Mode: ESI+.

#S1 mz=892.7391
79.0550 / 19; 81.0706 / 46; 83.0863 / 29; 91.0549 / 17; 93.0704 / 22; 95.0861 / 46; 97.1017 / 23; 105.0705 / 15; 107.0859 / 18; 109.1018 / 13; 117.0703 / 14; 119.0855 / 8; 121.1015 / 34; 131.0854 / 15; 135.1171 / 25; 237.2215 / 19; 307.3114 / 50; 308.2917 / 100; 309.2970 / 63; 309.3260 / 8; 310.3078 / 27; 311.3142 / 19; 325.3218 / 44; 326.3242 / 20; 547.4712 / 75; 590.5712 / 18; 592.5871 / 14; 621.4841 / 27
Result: Composition C57H98NO6+; not identified further. tR 28.5 min.

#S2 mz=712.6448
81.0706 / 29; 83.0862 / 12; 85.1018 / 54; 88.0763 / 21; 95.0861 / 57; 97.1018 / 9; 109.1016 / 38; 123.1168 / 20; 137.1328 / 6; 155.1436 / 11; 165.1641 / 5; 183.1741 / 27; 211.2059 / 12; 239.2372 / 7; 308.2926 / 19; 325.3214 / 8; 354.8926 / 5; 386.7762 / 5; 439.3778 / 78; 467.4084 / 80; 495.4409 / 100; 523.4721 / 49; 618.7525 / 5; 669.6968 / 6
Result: Composition C43H86NO6+; not identified further. tR 28.1 min.

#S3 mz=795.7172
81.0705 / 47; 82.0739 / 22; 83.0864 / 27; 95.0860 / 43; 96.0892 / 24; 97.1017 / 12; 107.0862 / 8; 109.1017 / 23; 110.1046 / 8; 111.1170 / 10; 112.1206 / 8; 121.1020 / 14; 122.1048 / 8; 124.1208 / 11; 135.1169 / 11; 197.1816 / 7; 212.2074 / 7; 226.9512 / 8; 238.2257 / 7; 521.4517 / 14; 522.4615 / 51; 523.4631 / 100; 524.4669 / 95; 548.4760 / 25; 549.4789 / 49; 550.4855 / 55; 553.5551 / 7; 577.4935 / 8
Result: Small ions: 135.1169 C10H15+, 121.1020 C9H13+, 111.1170 C8H15+, 109.1017 C8H13+, 107.0862 C8H11+, 97.1017 C7H13+, 95.0860 C7H11+, 83.0864 C6H11+, 81.0705 C6H9+. No formula scored well. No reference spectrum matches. tR 29.2 min.

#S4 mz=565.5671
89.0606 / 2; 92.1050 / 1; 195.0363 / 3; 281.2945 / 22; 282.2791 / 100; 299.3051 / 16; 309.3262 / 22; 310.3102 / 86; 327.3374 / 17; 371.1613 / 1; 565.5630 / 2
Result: Ion formula probably C36H73N2O2+. The call may need more than this one scan. tR 28.6 min.

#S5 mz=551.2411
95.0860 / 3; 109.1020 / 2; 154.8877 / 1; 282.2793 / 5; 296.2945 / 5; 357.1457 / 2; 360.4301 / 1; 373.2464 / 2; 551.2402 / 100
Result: Small ions: 109.1020 C8H13+, 95.0860 C7H11+. No formula scored well. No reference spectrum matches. tR 29.0 min.

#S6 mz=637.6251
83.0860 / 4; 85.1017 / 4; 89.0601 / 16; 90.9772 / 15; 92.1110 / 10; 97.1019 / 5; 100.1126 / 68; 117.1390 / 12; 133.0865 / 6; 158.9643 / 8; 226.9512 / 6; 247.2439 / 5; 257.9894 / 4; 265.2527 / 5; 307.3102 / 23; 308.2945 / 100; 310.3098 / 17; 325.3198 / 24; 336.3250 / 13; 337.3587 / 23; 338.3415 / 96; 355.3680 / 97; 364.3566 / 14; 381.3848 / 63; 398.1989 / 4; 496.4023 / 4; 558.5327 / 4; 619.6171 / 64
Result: Precursor loses H2O to 619.6171. Small ions: 133.0865 C6H13O3+, 117.1390 C6H17N2+, 100.1126 C6H14N+, 89.0601 C4H9O2+. No formula scored well. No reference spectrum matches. tR 28.6 min.

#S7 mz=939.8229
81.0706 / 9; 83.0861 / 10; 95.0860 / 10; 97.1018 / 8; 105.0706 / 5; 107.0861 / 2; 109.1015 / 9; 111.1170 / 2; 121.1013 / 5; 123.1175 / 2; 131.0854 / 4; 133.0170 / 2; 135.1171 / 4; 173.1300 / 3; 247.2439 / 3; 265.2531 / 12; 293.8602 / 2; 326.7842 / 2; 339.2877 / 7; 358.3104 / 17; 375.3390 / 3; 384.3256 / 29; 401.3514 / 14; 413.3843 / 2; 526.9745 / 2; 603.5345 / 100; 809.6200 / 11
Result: Small ions: 109.1015 C8H13+, 97.1018 C7H13+, 95.0860 C7H11+, 83.0861 C6H11+, 81.0706 C6H9+. No formula scored well. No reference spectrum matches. tR 27.8 min.

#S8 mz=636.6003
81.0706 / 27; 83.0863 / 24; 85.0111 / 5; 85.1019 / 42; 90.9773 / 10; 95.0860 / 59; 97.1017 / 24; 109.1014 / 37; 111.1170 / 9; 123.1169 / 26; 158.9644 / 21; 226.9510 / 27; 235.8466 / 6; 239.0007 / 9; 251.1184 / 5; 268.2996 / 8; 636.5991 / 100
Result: Small ions: 123.1169 C9H15+, 111.1170 C8H15+, 109.1014 C8H13+, 97.1017 C7H13+, 95.0860 C7H11+, 85.1019 C6H13+, 83.0863 C6H11+, 81.0706 C6H9+. No formula scored well. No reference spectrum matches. tR 28.2 min.

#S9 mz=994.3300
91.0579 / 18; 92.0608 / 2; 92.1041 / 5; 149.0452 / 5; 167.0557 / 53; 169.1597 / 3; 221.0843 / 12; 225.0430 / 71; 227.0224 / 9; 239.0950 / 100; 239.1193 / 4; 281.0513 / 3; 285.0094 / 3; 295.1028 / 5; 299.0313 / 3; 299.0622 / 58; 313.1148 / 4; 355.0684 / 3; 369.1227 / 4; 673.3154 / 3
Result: Reads as siloxane background ion. (p = 0.95). tR 28.4 min.

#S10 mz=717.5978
81.0705 / 6 C6H9+; 83.0863 / 4 C6H11+; 95.0862 / 13 C7H11+; 105.0704 / 35 C8H9+; 109.1013 / 6 C8H13+; 117.0701 / 4 C9H9+; 122.0965 / 4; 131.0857 / 12 C10H11+; 141.0291 / 3; 157.1004 / 4; 183.1760 / 4 C12H23O+; 262.9543 / 3; 372.3260 / 19; 382.3098 / 12; 384.3265 / 43; 399.3363 / 12; 400.3207 / 5; 401.3542 / 14; 417.3468 / 18; 439.3787 / 16; 461.3636 / 11 C27H50NaO4+; 467.4082 / 13 C27H56NaO4+; 489.3925 / 10 C29H54NaO4+; 495.4418 / 14; 517.4208 / 14; 523.4741 / 5 C33H63O4+; 545.4503 / 4; 717.6010 / 100 C43H82NaO6+ (precursor)
Result: Composition C43H82NaO6+; not identified further. Class: Glycerolipids. This ion alone may not settle the call. (p = 0.92). tR 28.1 min.

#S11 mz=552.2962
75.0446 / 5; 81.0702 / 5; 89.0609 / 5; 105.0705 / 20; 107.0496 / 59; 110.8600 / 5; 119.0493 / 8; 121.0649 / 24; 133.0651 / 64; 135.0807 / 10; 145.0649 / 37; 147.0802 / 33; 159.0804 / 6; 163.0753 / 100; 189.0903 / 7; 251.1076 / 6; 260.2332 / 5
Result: Small ions: 135.0807 C9H11O+, 121.0649 C8H9O+, 107.0496 C7H7O+, 105.0705 C8H9+, 81.0702 C6H9+, 75.0446 C3H7O2+. No formula scored well. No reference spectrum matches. tR 27.8 min.

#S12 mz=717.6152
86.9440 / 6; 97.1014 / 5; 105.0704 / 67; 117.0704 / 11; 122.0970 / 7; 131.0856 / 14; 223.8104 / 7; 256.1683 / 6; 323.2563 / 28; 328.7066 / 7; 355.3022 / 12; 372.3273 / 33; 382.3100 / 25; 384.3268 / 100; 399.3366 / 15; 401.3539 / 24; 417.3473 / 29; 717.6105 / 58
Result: Small ions: 131.0856 C10H11+, 122.0970 C8H12N+, 117.0704 C9H9+, 105.0704 C8H9+, 97.1014 C7H13+. Tentative formulas, best first: C44H81N2O5+ (score 0.16, explains 89%). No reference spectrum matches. tR 27.8 min.

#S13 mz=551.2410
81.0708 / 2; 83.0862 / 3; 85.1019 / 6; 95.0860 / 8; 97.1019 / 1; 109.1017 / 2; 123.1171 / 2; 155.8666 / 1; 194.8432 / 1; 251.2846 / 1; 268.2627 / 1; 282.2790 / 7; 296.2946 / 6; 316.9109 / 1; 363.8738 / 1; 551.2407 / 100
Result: Small ions: 123.1171 C9H15+, 109.1017 C8H13+, 97.1019 C7H13+, 95.0860 C7H11+, 85.1019 C6H13+, 83.0862 C6H11+. No formula scored well. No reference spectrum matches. tR 27.9 min.

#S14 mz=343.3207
81.0706 / 53 C6H9+; 83.0863 / 61 C6H11+; 85.1019 / 50 C6H13+; 93.0705 / 25 C7H9+; 95.0861 / 56 C7H11+; 97.0653 / 33 C6H9O+; 97.1017 / 66 C7H13+; 107.0860 / 34 C8H11+; 109.1015 / 45 C8H13+; 111.0809 / 23 C7H11O+; 111.1172 / 30 C8H15+; 115.0755 / 12 C6H11O2+; 121.1014 / 56 C9H13+; 123.1171 / 21 C9H15+; 125.0963 / 32 C8H13O+; 129.0913 / 11 C7H13O2+; 135.1169 / 64 C10H15+; 139.1119 / 40 C9H15O+; 149.1326 / 59 C11H17+; 153.1275 / 29 C10H17O+; 163.1480 / 44 C12H19+; 167.1434 / 21 C11H19O+; 177.1636 / 30 C13H21+; 181.1586 / 20 C12H21O+; 191.1791 / 27; 195.1746 / 12; 247.2419 / 100; 265.2524 / 58
Result: Likely formula C21H42O3 ([M+H]+, ion C21H43O3+). (p = 0.99). tR 27.8 min.

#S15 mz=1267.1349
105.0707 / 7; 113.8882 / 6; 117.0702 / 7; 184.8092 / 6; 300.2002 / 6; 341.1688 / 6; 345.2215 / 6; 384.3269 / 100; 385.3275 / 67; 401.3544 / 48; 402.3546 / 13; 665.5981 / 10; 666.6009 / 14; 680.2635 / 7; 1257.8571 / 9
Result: Small ions: 117.0702 C9H9+, 105.0707 C8H9+. No formula scored well. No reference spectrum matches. tR 28.0 min.

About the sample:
Organism or sample type: Homo sapiens
Mass spectrometer: Exactive (Thermo Scientific)
Preparation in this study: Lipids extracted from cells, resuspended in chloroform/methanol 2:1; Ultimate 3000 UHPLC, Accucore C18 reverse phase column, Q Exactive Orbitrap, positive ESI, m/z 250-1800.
Sample metadata: treatment: palmitate; material: hepatoma cells; extract: chloroform/methanol; strain: HepG2
Data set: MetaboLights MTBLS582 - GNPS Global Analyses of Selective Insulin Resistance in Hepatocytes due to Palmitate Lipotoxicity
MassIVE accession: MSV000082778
